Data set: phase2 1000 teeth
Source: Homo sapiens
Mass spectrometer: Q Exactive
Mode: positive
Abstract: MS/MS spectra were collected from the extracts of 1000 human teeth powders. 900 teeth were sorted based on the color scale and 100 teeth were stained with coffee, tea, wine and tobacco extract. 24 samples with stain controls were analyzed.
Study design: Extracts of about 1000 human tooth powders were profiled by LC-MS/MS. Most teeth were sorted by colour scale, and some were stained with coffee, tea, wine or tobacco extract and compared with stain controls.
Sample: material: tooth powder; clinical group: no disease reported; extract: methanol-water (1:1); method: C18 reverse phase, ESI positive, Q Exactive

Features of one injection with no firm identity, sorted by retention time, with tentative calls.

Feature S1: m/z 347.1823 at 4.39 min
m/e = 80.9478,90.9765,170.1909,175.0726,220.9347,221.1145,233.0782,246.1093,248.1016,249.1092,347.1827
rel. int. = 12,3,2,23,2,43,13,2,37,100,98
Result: Tentative composition C18H28NaO5+.
Peak assignments: 347.1827 C18H28NaO5+ precursor; 249.1092 C12H18NaO4+; 248.1016 C12H17NaO4+•; 233.0782 C11H14NaO4+; 221.1145 C11H18NaO3+; 175.0726 C9H12NaO2+

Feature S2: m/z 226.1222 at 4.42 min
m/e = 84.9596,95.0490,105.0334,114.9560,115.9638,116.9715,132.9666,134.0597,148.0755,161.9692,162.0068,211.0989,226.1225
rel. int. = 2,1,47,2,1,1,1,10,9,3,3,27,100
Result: [M+H]+ of C15H15NO, probably [4-(dimethylamino)phenyl]-phenylmethanone, CN(C)c1ccc(C(=O)c2ccccc2)cc1. Likely class: Benzene and substituted derivatives.
Candidates for C15H15NO [M+H]+, with the chance of each: [4-(dimethylamino)phenyl]-phenylmethanone, CN(C)c1ccc(C(=O)c2ccccc2)cc1 (72%); something else (28%)
Peak assignments: 226.1225 C15H16NO+ precursor; 211.0989 C14H13NO+•; 148.0755 C9H10NO+ from *C(=O)c1ccc(N(C)C)cc1; 134.0597 C8H8NO+; 105.0334 C7H5O+ benzoyl

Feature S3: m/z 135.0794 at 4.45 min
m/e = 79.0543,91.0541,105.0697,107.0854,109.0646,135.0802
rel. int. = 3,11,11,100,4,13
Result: Ion C9H11O+, likely [M+H]+ of C9H10O; structure open. Likely class: Benzene and substituted derivatives.
Candidates for C9H10O [M+H]+, with the chance of each: 3,4-Dimethylbenzaldehyde, Cc1ccc(C=O)cc1C (15%); 2,4-Dimethylbenzaldehyde, Cc1ccc(C=O)c(C)c1 (7%); 3,5-Dimethylbenzaldehyde, Cc1cc(C)cc(C=O)c1 (4%); something else (74%)
Peak assignments: 135.0802 C9H11O+ precursor; 107.0854 C8H11+; 105.0697 C8H9+; 91.0541 C7H7+

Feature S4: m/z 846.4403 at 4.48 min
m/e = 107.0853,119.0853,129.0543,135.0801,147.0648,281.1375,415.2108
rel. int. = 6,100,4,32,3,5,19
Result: [2M+NH4]+ of C24H30O6; a weak lead is Dimethyldibenzylidene sorbitol, Cc1ccc(C2OC3COC(c4ccc(C)c(C)c4)OC3C(C(O)CO)O2)cc1C or something close to it. Another ion of the same compound would help confirm this.
Peak assignments: 415.2108 C24H31O6+; 281.1375 C15H21O5+; 135.0801 C9H11O+; 119.0853 C9H11+; 107.0853 C8H11+

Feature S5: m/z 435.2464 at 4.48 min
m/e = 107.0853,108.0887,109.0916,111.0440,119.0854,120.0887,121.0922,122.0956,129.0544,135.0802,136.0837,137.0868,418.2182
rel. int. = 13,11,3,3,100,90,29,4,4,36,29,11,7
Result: Small ions: 119.0854 C9H11+, 107.0853 C8H11+.

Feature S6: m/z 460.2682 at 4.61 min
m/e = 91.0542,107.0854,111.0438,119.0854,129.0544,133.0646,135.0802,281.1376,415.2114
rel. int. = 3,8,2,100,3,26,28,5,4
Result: [M+Na]+ of C25H35N5O2; best candidate, uncertain: N=C(N)c1ccc(OCCCC2CCN(CCCOc3ccc(C(=N)N)cc3)CC2)cc1. A better scan would help confirm this.
Candidates for C25H35N5O2 [M+Na]+, with the chance of each: N=C(N)c1ccc(OCCCC2CCN(CCCOc3ccc(C(=N)N)cc3)CC2)cc1 (59%); something else (41%)
Peak assignments: 415.2114 C23H28N4NaO2+; 135.0802 C9H11O+; 133.0646 C9H9O+; 119.0854 C9H11+; 107.0854 C8H11+

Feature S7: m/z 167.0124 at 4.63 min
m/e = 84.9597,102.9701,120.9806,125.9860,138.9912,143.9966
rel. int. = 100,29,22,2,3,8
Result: Reads as inorganic or metal-containing ion.

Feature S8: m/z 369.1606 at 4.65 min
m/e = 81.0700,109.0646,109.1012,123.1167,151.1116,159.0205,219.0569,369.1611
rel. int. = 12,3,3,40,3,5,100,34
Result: Small ions: 123.1167 C9H15+, 81.0700 C6H9+. Candidate ion formulas, none certain: C23H26ClO2+ 0.49; C21H22FN2O3+ 0.09.

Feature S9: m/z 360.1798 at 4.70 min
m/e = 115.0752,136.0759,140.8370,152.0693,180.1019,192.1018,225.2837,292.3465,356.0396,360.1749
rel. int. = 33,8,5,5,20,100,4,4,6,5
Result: Tentative composition C20H26NO5+.
Candidates for C20H25NO5 [M+H]+, with the chance of each: COc1cc2c(cc1OC)C(c1cc(OC)c(OC)c(OC)c1)NCC2 (43%); something else (57%)
Peak assignments: 192.1018 C11H14NO2+; 180.1019 C10H14NO2+; 136.0759 C8H10NO+; 115.0752 C6H11O2+

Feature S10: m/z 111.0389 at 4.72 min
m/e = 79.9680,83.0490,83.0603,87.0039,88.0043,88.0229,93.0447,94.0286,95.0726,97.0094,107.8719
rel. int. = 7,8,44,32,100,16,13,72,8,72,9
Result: No confident match or formula.

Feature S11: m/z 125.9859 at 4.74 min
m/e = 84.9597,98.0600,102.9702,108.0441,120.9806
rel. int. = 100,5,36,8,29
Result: Reads as calcium adduct ion (CaC3H4NO2+).

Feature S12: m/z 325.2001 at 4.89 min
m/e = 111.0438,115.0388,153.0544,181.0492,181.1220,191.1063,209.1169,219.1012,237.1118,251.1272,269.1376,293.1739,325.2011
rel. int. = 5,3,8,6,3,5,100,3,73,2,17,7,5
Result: Ion C18H29O5+, likely [M+H]+ of C18H28O5; structure open.
Peak assignments: 325.2011 C18H29O5+ precursor; 293.1739 C17H25O4+; 269.1376 C14H21O5+; 237.1118 C13H17O4+; 209.1169 C12H17O3+; 191.1063 C12H15O2+; 181.0492 C9H9O4+; 153.0544 C8H9O3+; 111.0438 C6H7O2+

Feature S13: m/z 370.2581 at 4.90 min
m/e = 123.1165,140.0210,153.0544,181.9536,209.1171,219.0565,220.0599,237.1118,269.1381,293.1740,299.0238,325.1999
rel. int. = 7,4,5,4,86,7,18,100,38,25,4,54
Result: Tentative composition C20H36NO5+.
Peak assignments: 325.1999 C18H29O5+; 293.1740 C17H25O4+; 269.1381 C14H21O5+; 209.1171 C12H17O3+; 153.0544 C8H9O3+; 123.1165 C9H15+

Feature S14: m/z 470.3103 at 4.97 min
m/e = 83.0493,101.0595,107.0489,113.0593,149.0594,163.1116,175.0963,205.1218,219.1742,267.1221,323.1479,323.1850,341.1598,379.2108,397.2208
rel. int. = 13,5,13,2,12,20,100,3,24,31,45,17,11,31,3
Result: Ion C25H44NO7+, likely [M+NH4]+ of C25H40O7; structure open.
Candidates for C25H40O7 [M+NH4]+, with the chance of each: CCC(=O)OCC(CO)(CO)COC(=O)CCc1cc(C(C)(C)C)c(O)c(C(C)(C)C)c1 (in silico) (20%); something else (80%)
Peak assignments: 341.1598 C17H25O7+; 323.1850 C18H27O5+; 267.1221 C14H19O5+; 219.1742 C15H23O+; 175.0963 C8H15O4+; 163.1116 C11H15O+; 149.0594 C9H9O2+; 107.0489 C7H7O+; 101.0595 C5H9O2+; 83.0493 C5H7O+

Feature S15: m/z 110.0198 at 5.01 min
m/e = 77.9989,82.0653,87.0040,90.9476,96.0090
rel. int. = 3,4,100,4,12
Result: Reads as magnesium adduct ion (MgC2H4N3O+).

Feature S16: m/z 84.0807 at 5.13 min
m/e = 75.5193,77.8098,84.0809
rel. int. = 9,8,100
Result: Tentative composition C5H10N+. A better scan would help confirm this.
